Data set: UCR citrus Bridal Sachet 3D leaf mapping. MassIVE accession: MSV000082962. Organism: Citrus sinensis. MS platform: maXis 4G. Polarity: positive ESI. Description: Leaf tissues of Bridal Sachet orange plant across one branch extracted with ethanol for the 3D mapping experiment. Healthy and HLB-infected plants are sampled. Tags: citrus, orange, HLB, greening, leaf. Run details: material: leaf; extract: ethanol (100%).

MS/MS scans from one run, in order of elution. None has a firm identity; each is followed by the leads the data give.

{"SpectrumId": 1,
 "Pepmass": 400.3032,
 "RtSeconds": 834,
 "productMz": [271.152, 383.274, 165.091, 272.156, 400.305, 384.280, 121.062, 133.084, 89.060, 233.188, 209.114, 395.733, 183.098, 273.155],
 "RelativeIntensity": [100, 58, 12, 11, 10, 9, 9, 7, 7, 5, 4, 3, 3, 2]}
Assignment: [M+NH4]+ of C22H38O5; best candidate, uncertain: Triton X-45(n=4), CC(C)(C)CC(C)(C)c1ccc(OCCOCCOCCOCCO)cc1. Class: Benzene and substituted derivatives.
Ranked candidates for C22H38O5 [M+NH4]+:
  Triton X-45(n=4), CC(C)(C)CC(C)(C)c1ccc(OCCOCCOCCOCCO)cc1, p=0.68
  CCCCCC(C)(C)c1ccc(OCCOCCOCCOCCO)cc1, p=0.03
  other, p=0.29
Fragment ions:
  165.091 C10H13O2+
  271.152 C14H23O5+
  383.274 C22H39O5+ (loss of NH3)
  400.305 C22H42NO5+ precursor

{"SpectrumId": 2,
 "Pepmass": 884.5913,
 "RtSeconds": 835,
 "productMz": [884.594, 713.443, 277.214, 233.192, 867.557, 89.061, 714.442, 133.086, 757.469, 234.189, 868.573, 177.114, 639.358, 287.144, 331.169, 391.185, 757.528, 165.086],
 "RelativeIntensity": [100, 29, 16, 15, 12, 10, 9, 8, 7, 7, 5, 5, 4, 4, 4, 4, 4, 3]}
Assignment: Precursor loses NH3 to 867.557. By mass alone: 89.061 C4H9O2+.

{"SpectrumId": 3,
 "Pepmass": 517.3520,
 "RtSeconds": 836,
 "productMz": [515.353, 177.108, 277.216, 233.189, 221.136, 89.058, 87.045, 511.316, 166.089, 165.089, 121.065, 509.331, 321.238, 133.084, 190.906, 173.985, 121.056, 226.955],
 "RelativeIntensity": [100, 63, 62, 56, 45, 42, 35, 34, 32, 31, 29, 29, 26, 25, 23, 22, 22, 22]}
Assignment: Ion formula probably C28H51O8+. What was isolated is the M+2 isotope of that ion.

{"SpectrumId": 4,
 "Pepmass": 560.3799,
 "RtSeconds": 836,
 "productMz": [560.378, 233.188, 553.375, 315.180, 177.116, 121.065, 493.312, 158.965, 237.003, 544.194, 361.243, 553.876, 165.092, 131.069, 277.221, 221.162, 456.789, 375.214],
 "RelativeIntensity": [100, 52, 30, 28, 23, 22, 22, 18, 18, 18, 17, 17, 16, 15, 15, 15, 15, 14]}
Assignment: Ion formula probably C29H54NO9+. This spectrum alone may not be enough to confirm it.

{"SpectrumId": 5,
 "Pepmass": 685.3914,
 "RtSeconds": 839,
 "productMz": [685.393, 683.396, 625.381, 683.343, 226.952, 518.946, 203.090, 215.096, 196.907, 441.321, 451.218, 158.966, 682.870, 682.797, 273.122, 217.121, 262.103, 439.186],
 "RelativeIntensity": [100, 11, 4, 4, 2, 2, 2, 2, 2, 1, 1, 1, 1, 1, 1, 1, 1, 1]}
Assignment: Composition C34H62KO11+; not identified further. Another ion of the same compound would help confirm this.

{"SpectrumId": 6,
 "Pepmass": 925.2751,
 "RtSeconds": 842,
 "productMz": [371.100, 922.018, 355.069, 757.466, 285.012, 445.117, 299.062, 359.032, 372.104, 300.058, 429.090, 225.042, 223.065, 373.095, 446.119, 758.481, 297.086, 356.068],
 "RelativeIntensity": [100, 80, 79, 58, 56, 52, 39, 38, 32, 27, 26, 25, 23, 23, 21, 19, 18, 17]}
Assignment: Reads as siloxane background ion. This scan alone may not settle the call.

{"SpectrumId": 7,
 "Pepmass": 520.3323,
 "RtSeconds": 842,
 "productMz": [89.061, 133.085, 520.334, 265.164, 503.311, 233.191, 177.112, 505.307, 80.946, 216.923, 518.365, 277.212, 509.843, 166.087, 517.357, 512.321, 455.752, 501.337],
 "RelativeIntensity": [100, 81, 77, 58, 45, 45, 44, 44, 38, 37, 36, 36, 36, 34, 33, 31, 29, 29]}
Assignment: Ion formula probably C22H50NO12+.

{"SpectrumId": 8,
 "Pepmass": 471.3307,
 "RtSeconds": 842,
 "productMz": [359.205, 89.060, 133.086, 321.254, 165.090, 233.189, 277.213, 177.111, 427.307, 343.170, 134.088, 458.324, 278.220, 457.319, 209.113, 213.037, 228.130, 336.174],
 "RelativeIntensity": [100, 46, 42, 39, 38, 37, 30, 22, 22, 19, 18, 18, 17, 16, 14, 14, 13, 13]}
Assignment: Ion formula probably C26H47O7+.
Ranked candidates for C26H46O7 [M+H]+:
  CCCCCCCCc1ccc(OCCOCCOCCOCCOCCOCCO)cc1, p=0.19
  CCCCCCCCOCCOCCOCCOCCOCCOCCOc1ccccc1, p=0.08
  CC(C)CCCCCc1ccccc1OCCOCCOCCOCCOCCOCCO, p=0.04
  other, p=0.69
Fragment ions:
  165.090 C10H13O2+
  213.037 C9H9O6+
  233.189 C16H25O+
  277.213 C18H29O2+
  321.254 C24H33+
  359.205 C18H31O7+
  427.307 C24H43O6+ (loss of C2H4O)

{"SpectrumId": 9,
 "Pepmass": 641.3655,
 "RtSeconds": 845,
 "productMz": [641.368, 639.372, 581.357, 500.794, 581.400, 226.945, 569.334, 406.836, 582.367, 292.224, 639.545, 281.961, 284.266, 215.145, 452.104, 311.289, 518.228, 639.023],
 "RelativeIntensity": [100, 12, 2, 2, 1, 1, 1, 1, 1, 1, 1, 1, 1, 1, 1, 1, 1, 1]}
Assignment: Composition C32H58KO10+; not identified further. Another ion of the same compound would help confirm this.

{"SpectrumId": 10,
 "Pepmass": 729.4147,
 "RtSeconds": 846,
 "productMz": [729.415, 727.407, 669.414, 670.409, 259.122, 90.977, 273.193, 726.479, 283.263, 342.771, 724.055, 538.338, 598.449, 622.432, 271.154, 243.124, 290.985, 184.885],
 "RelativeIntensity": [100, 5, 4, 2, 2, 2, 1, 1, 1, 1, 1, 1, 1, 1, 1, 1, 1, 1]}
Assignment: Composition C36H66KO12+; not identified further. Another ion of the same compound would help confirm this.

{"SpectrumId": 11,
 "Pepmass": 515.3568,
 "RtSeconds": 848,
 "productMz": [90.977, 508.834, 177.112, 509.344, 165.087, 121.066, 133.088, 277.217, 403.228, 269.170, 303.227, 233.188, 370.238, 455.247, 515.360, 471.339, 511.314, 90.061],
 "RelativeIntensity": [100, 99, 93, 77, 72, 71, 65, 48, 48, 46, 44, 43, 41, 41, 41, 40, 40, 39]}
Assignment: Ion formula probably C28H51O8+. Some main peaks are unassigned, so the spectrum may be mixed.

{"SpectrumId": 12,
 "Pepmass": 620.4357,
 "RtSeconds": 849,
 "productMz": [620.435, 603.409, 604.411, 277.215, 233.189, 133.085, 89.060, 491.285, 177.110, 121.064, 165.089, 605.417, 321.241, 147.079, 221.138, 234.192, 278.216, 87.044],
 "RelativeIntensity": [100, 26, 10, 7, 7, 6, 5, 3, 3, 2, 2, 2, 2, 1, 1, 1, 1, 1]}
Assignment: [M+NH4]+ of C32H58O10; best candidate, uncertain: Igepal CA, CC(C)(C)CC(C)(C)c1ccc(OCCOCCOCCOCCOCCOCCOCCOCCOCCO)cc1. Class: Benzene and substituted derivatives.
Ranked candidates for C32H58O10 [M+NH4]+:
  Igepal CA, CC(C)(C)CC(C)(C)c1ccc(OCCOCCOCCOCCOCCOCCOCCOCCOCCO)cc1, p=0.60
  CCCCCCCCc1ccc(OCCOCCOCCOCCOCCOCCOCCOCCOCCO)cc1, p=0.13
  other, p=0.27
Fragment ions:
  89.060 C4H9O2+
  121.064 C8H9O+
  133.085 C6H13O3+
  147.079 C10H11O+
  165.089 C10H13O2+
  177.110 C8H17O4+
  221.138 C10H21O5+
  233.189 C16H25O+
  277.215 C18H29O2+
  321.241 C20H33O3+
  491.285 C24H43O10+
  603.409 C32H59O10+ (loss of NH3)
  620.435 C32H62NO10+ precursor

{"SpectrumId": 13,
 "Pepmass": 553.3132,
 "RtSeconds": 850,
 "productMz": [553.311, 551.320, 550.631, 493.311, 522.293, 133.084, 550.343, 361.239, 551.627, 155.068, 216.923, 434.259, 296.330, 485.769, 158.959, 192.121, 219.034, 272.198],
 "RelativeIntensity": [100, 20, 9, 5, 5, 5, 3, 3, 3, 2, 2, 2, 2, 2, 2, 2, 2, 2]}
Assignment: Ion formula probably C28H50KO8+. Another ion of the same compound would help confirm this.

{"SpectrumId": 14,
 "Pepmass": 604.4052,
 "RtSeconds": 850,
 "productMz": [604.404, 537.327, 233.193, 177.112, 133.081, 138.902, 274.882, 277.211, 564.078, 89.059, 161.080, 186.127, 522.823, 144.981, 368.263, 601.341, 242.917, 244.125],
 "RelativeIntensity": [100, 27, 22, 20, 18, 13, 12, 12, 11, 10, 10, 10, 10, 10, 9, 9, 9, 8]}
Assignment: Ion formula probably C28H62NO10S+. This spectrum alone may not be enough to confirm it.

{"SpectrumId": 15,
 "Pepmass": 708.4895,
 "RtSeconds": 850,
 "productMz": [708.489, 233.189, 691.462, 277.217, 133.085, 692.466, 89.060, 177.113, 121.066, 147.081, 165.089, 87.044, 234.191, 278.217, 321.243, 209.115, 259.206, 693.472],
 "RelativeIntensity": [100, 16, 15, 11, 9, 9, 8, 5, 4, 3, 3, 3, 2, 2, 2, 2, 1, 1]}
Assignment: [M+NH4]+ of C36H66O12; best candidate, uncertain: Octoxynol-11, CC(C)(C)CC(C)(C)c1ccc(OCCOCCOCCOCCOCCOCCOCCOCCOCCOCCOCCO)cc1.
Ranked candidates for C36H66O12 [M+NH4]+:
  Octoxynol-11, CC(C)(C)CC(C)(C)c1ccc(OCCOCCOCCOCCOCCOCCOCCOCCOCCOCCOCCO)cc1, p=0.51
  CCCCCCCCc1ccc(OCCOCCOCCOCCOCCOCCOCCOCCOCCOCCOCCO)cc1, p=0.11
  other, p=0.38
Fragment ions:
  87.044 C4H7O2+
  89.060 C4H9O2+
  133.085 C6H13O3+
  147.081 C10H11O+
  165.089 C10H13O2+
  177.113 C8H17O4+
  209.115 C12H17O3+
  233.189 C16H25O+
  259.206 C18H27O+
  277.217 C18H29O2+
  321.243 C20H33O3+
  691.462 C36H67O12+ (loss of NH3)
  708.489 C36H70NO12+ precursor

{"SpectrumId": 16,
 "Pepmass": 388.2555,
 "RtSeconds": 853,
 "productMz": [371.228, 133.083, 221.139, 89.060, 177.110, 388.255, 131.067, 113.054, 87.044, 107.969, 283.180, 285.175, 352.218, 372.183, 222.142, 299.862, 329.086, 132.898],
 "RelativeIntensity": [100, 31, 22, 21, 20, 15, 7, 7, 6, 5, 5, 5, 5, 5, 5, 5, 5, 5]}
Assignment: Likely Octaethylene glycol, OCCOCCOCCOCCOCCOCCOCCOCCO or a close isomer (C16H34O9, [M+NH4]+). This scan alone may not settle the call.
Ranked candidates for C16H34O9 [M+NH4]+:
  Octaethylene glycol, OCCOCCOCCOCCOCCOCCOCCOCCO, p=0.27
  other, p=0.73
Fragment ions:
  87.044 C4H7O2+
  89.060 C4H9O2+
  177.110 C8H17O4+
  371.228 C16H35O9+ (loss of NH3)
  388.255 C16H38NO9+ precursor

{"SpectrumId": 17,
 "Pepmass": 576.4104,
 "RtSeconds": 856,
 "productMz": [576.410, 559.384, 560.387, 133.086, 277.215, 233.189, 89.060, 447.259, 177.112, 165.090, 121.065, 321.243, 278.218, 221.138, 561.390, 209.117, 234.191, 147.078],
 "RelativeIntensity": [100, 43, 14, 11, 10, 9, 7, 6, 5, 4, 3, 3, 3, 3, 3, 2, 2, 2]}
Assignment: Likely Anapoe-X-114, CC(C)(C)CC(C)(C)c1ccc(OCCOCCOCCOCCOCCOCCOCCOCCO)cc1 (C30H54O9, [M+NH4]+).
Ranked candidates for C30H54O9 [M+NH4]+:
  Anapoe-X-114, CC(C)(C)CC(C)(C)c1ccc(OCCOCCOCCOCCOCCOCCOCCOCCO)cc1, p=0.75
  CCCCCCCCc1ccc(OCCOCCOCCOCCOCCOCCOCCOCCO)cc1, p=0.04
  other, p=0.21
Fragment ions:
  89.060 C4H9O2+
  121.065 C8H9O+
  133.086 C6H13O3+
  147.078 C10H11O+
  165.090 C10H13O2+
  177.112 C8H17O4+
  209.117 C12H17O3+
  221.138 C10H21O5+
  233.189 C16H25O+
  277.215 C18H29O2+
  447.259 C22H39O9+
  559.384 C30H55O9+ (loss of NH3)
  576.410 C30H58NO9+ precursor

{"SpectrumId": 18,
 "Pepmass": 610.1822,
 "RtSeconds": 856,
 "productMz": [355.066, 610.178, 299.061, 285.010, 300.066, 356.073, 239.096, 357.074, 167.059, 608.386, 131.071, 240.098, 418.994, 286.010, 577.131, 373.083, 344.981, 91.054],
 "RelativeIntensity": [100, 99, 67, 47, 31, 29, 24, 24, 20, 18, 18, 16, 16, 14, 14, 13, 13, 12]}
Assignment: Reads as siloxane background ion. This scan alone may not settle the call.

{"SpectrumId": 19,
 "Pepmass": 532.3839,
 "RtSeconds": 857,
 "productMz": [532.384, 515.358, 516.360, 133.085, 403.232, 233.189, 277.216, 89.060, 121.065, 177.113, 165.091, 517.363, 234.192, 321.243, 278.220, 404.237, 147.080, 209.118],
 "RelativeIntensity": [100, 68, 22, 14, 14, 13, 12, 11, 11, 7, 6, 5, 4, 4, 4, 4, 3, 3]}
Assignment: Likely CC(C)(C)CC(C)(C)c1ccc(OCCOCCOCCOCCOCCOCCOCCO)cc1 (C28H50O8, [M+NH4]+).
Ranked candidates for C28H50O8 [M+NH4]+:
  CC(C)(C)CC(C)(C)c1ccc(OCCOCCOCCOCCOCCOCCOCCO)cc1, p=0.76
  CCCCCC(C)(C)c1ccc(OCCOCCOCCOCCOCCOCCOCCO)cc1, p=0.04
  other, p=0.20
Fragment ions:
  121.065 C8H9O+
  147.080 C10H11O+
  165.091 C10H13O2+
  233.189 C16H25O+
  277.216 C18H29O2+
  403.232 C20H35O8+
  515.358 C28H51O8+ (loss of NH3)
  532.384 C28H54NO8+ precursor

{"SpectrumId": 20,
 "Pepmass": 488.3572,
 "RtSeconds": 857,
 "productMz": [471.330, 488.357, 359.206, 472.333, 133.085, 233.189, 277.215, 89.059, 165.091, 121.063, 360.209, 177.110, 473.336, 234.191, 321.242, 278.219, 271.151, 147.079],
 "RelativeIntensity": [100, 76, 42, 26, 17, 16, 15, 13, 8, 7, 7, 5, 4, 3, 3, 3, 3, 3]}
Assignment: Likely CC(C)(C)CC(C)(C)c1ccc(OCCOCCOCCOCCOCCOCCO)cc1 (C26H46O7, [M+NH4]+). Class: Benzene and substituted derivatives.
Ranked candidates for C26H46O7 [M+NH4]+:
  CC(C)(C)CC(C)(C)c1ccc(OCCOCCOCCOCCOCCOCCO)cc1, p=0.76
  other, p=0.24
Fragment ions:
  121.063 C8H9O+
  165.091 C10H13O2+
  233.189 C16H25O+
  359.206 C18H31O7+
  471.330 C26H47O7+ (loss of NH3)
  488.357 C26H50NO7+ precursor

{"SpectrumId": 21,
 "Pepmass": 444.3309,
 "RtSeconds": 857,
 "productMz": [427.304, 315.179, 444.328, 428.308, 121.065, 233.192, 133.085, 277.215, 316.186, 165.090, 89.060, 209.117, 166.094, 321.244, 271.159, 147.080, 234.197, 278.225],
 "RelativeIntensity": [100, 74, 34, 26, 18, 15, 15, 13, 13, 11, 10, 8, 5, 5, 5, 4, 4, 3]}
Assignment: Likely CC(C)(C)CC(C)(C)c1ccc(OCCOCCOCCOCCOCCO)cc1 (C24H42O6, [M+NH4]+).
Ranked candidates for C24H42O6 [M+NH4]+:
  CC(C)(C)CC(C)(C)c1ccc(OCCOCCOCCOCCOCCO)cc1, p=0.74
  CCCCCC(C)(C)c1ccc(OCCOCCOCCOCCOCCO)cc1, p=0.05
  other, p=0.21
Fragment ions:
  121.065 C8H9O+
  147.080 C10H11O+
  165.090 C10H13O2+
  209.117 C12H17O3+
  315.179 C16H27O6+
  427.304 C24H43O6+ (loss of NH3)
  444.328 C24H46NO6+ precursor

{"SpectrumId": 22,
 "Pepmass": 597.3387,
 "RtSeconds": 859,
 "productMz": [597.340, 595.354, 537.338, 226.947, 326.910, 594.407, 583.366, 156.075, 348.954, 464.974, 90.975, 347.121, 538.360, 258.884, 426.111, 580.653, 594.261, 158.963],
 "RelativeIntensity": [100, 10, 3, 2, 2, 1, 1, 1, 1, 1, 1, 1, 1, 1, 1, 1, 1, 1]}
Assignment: Composition C30H54KO9+; not identified further. Another ion of the same compound would help confirm this.

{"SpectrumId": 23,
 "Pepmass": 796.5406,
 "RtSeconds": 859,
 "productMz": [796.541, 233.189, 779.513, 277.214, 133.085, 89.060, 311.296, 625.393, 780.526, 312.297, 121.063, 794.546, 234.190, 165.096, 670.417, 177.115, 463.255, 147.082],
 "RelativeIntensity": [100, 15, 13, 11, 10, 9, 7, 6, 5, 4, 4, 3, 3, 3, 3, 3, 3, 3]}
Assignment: Tentatively Triton X-100.13, CC(C)(C)CC(C)(C)c1ccc(OCCOCCOCCOCCOCCOCCOCCOCCOCCOCCOCCOCCOCCO)cc1 or a related isomer (C40H74O14, [M+NH4]+).
Ranked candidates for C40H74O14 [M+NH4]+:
  Triton X-100.13, CC(C)(C)CC(C)(C)c1ccc(OCCOCCOCCOCCOCCOCCOCCOCCOCCOCCOCCOCCOCCO)cc1, p=0.50
  CCCCCCCCc1ccc(OCCOCCOCCOCCOCCOCCOCCOCCOCCOCCOCCOCCOCCO)cc1, p=0.11
  other, p=0.39
Fragment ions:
  89.060 C4H9O2+
  121.063 C8H9O+
  133.085 C6H13O3+
  233.189 C16H25O+
  277.214 C18H29O2+
  311.296 C20H39O2+
  463.255 C22H39O10+
  779.513 C40H75O14+ (loss of NH3)
  796.541 C40H78NO14+ precursor

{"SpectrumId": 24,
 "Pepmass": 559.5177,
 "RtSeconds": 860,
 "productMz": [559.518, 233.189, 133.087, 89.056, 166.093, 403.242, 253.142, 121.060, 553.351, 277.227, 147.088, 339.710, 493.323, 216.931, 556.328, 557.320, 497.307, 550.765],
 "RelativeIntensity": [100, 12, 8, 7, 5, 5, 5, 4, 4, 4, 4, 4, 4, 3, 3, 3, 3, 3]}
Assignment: Composition C34H68N2NaO2+; not identified further. Another ion of the same compound would help confirm this.

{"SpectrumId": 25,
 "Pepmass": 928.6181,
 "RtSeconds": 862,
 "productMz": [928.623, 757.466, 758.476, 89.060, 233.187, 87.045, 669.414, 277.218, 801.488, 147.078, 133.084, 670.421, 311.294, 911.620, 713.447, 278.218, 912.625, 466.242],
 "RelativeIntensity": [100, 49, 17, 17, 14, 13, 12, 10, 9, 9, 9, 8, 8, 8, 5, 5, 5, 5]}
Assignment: By mass alone: 89.060 C4H9O2+, 87.045 C4H7O2+.
